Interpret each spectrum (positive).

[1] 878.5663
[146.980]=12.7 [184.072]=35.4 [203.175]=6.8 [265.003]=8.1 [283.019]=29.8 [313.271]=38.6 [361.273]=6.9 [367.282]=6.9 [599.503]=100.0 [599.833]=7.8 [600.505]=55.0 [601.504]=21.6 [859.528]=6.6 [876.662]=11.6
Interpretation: Tentative composition C45H85NO13P+. A better scan would help confirm this. RT 11.8 min.
Peak formulas, by exact mass: 599.503: C39H67O4+; 367.282: C22H39O4+; 361.273: C23H37O3+; 313.271: C19H37O3+; 283.019: C8H12O9P+

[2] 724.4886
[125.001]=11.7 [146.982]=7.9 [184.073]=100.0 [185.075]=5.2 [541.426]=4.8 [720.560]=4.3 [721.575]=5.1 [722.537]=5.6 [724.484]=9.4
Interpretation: Likely the lipid PC 32:5 (C40H70NO8P, [M+H]+). RT 11.8 min.

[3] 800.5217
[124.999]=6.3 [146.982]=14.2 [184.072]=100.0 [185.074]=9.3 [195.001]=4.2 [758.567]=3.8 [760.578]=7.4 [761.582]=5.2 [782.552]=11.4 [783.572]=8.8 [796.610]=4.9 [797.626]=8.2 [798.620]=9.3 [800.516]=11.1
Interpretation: Tentative composition C44H76NNaO8P+. This ion alone may not settle the call. RT 11.9 min.

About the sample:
Organism or sample type: Homo sapiens
Acquired on: maXis
Clinical group: cystic fibrosis
Material: lung tissue
Extract: ethyl acetate:methanol:water 2:2:1
Dataset: Cystic Fibrosis Human lung tissue
